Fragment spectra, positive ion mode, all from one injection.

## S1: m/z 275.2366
big peaks, above 33% of base peak: 123.0806 [C8H11O+], 275.2366 [C19H31O+ precursor]. mid-size peaks, 8-33%: 95.0870, 111.0808 [C7H11O+]. small peaks, below 8%: 81.0713, 109.1026 [C8H13+], 110.0729, 123.1183 [C9H15+], 124.0864, 137.0961 [C9H13O+], 165.1152, 165.1299, 201.1668, 257.2260.
Interpretation: C19H31O+; most likely C19H30O as [M+H]+. No structure assigned. This scan alone may not settle the call. RT 352 s.
Chance of each structure for C19H30O [M+H]+: CC1(C)CCCC2(C)C1CCC1CC3CC12CCC3=O: 10%; CC1=CC(=O)C2CCC3C(C)(C)CCCC3(C)C2CC1: 4%; none of these: 86%

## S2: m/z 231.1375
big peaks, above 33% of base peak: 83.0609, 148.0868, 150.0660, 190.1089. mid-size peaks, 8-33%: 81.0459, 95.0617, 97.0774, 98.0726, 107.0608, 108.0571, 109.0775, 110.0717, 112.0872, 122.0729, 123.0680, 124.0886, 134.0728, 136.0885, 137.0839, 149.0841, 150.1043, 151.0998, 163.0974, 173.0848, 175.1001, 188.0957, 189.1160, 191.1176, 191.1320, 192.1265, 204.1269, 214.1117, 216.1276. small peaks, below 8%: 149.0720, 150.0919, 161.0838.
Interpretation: Low-mass fragments fit 112.0872 C5H10N3+, 110.0717 C5H8N3+, 83.0609 C4H7N2+. Commonly read as 110.0717 (histidine immonium), though other structures fit. No confident formula. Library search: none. RT 361 s.

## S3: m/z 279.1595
big peaks, above 33% of base peak: 149.0233 [C8H5O3+]. mid-size peaks, 8-33%: 150.0267.
Interpretation: [M+H]+ of C16H22O4; a weak lead is Dibutyl phthalate, CCCCOC(=O)c1ccccc1C(=O)OCCCC or something close to it. Class: Benzene and substituted derivatives. RT 363 s.
Chance of each structure for C16H22O4 [M+H]+: Dibutyl phthalate, CCCCOC(=O)c1ccccc1C(=O)OCCCC: 66%; Diisobutyl phthalate, CC(C)COC(=O)c1ccccc1C(=O)OCC(C)C: 8%; none of these: 26%

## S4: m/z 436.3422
big peaks, above 33% of base peak: 149.0233 [C8H5O3+]. mid-size peaks, 8-33%: 150.0266, 167.0338 [C8H7O4+].
Interpretation: C26H46NO4+; most likely C26H42O4 as [M+NH4]+. No structure assigned. Class: Benzene and substituted derivatives. RT 364 s.
Chance of each structure for C26H42O4 [M+NH4]+: Dinonyl phthalate, CCCCCCCCCOC(=O)c1ccccc1C(=O)OCCCCCCCCC: 10%; dinonan-2-yl benzene-1,3-dicarboxylate, CCCCCCCC(C)OC(=O)c1cccc(C(=O)OC(C)CCCCCCC)c1: 3%; Di(2,6-dimethyl-4-heptyl) phthalate, CC(C)CC(CC(C)C)OC(=O)c1ccccc1C(=O)OC(CC(C)C)CC(C)C: 3%; none of these: 84%

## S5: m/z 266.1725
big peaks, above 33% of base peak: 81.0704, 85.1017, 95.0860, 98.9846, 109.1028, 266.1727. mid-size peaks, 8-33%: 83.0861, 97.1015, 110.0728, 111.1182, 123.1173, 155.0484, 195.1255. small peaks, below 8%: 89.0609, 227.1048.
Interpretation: Low-mass fragments fit 123.1173 C9H15+, 97.1015 C7H13+, 95.0860 C7H11+, 85.1017 C6H13+, 83.0861 C6H11+, 81.0704 C6H9+. No confident formula. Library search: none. RT 365 s.

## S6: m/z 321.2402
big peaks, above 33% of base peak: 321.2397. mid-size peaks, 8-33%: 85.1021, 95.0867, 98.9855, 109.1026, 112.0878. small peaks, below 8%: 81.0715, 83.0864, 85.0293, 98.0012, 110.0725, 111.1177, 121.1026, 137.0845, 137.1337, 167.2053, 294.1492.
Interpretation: Low-mass fragments fit 112.0878 C5H10N3+, 111.1177 C8H15+. No confident formula. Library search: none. RT 365 s.

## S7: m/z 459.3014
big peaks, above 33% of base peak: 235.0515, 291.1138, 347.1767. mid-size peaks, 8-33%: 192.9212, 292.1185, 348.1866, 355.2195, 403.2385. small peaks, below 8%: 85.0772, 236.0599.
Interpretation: Tentative composition C28H44O3P+. Another ion of the same compound would help confirm this. RT 366 s.

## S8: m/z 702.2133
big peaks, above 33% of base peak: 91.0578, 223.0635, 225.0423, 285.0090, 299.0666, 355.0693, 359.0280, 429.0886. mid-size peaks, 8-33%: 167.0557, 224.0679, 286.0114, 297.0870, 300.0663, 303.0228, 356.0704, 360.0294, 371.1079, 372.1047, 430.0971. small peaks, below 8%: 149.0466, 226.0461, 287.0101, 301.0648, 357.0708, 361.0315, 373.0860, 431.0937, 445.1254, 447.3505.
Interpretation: Reads as siloxane background ion. RT 369 s.

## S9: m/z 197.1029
big peaks, above 33% of base peak: 110.0715 [C5H8N3+], 112.0873 [C5H10N3+], 113.0826 [C4H9N4+], 137.0822 [C6H9N4+], 138.1043, 151.0978 [C7H11N4+], 155.0925 [C6H11N4O+], 179.0927 [C8H11N4O+], 197.1060 [C8H13N4O2+ precursor]. mid-size peaks, 8-33%: 83.0617, 83.0866 [C6H11+], 85.0298, 85.0774, 86.0613 [C4H8NO+], 87.0566 [C3H7N2O+], 95.0619, 96.0567 [C4H6N3+], 97.0774 [C5H9N2+], 98.0728, 100.0770 [C5H10NO+], 109.0776, 111.0933, 113.9653, 114.1040 [C5H12N3+], 117.0339, 124.0888, 126.0675 [C5H8N3O+], 140.0486, 140.1195, 151.0403, 153.1157, 155.0578 [C5H7N4O2+], 155.0701 [C6H9N3O2+•], 158.0604, 179.1321, 181.1470.
Interpretation: C8H13N4O2+; most likely C8H12N4O2 as [M+H]+. No structure assigned. RT 378 s.
Chance of each structure for C8H12N4O2 [M+H]+: 2-acetamido-3-(1H-imidazol-5-yl)propanamide, CC(=O)NC(Cc1cnc[nH]1)C(N)=O: 9%; N-acetyl-2-amino-3-(1H-imidazol-5-yl)propanamide, CC(=O)NC(=O)C(N)Cc1cnc[nH]1: 6%; CC(=N)NC(Cc1cnc[nH]1)C(=O)O (in silico): 3%; none of these: 82%

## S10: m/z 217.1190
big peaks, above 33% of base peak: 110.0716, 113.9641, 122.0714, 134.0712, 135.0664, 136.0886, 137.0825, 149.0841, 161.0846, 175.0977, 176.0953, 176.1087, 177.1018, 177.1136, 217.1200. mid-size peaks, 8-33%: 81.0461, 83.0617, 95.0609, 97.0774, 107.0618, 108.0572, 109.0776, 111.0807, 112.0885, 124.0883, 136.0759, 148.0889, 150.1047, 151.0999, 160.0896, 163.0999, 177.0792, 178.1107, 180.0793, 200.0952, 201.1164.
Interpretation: Tentative composition C10H13N6+. This scan alone may not settle the call. RT 381 s.

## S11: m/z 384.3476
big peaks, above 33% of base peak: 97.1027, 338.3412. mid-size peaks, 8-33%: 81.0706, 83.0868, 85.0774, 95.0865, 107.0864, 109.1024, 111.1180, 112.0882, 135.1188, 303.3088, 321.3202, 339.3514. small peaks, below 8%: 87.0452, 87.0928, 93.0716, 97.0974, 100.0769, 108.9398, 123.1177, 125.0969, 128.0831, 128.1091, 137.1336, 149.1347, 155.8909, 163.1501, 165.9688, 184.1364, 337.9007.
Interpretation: Tentative composition C23H46NO3+. RT 386 s.

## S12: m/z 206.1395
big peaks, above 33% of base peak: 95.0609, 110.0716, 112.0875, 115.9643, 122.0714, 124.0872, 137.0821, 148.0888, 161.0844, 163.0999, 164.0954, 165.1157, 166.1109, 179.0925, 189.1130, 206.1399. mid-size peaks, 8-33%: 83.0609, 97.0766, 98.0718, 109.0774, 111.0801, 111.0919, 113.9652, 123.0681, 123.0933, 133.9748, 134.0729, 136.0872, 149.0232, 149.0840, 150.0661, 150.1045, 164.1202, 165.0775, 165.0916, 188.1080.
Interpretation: Tentative composition C10H16N5+. This spectrum alone may not be enough to confirm it. Some main peaks are unassigned, so the spectrum may be mixed. RT 394 s.

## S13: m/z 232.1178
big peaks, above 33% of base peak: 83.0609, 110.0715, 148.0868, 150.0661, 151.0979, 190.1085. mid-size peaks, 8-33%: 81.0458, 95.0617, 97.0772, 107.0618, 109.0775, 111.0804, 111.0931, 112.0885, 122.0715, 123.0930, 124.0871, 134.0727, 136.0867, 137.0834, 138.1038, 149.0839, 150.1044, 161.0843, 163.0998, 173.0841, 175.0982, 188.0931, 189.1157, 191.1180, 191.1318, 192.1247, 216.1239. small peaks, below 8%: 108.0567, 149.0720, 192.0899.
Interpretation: Mass differences fit C2H2O to 190.1085. Low-mass fragments fit 124.0871 C6H10N3+, 122.0715 C6H8N3+, 110.0715 C5H8N3+, 83.0609 C4H7N2+. Commonly read as 110.0715 (histidine immonium), though other structures fit. No confident formula. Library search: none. RT 426 s.

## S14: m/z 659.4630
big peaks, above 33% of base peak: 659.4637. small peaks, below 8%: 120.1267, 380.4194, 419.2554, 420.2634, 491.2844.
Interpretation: Tentative formulas, best first: C38H63N2O7+ (54% of fragment height). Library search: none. RT 430 s.

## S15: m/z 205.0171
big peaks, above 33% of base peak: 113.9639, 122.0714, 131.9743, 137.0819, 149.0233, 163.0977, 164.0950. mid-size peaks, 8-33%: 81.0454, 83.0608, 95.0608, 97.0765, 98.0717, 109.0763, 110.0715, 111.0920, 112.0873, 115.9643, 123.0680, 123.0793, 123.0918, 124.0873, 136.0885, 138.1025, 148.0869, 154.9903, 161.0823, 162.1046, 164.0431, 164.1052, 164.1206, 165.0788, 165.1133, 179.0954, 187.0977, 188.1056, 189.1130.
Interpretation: No confident formula. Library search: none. RT 435 s.

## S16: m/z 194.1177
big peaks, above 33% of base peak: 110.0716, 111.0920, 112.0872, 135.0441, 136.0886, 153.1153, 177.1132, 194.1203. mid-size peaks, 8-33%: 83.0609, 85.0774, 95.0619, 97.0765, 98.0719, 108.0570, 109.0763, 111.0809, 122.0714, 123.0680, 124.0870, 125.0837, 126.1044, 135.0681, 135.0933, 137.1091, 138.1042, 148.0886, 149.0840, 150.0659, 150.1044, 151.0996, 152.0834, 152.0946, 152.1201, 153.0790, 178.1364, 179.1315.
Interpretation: Mass differences fit C3H9N to 135.0441. Low-mass fragments fit 124.0870 C6H10N3+, 122.0714 C6H8N3+, 111.0809 C7H11O+. No confident formula. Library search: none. RT 447 s.

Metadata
Source given for the study: drinking fountain
Instrument: Q Exactive
Preparation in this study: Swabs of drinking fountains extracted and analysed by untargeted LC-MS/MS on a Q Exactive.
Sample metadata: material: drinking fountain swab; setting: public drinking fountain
Title: Wide MS Course Human Habitat Group 5
Keywords: Metabolomics, Meta-metabolimcs
MassIVE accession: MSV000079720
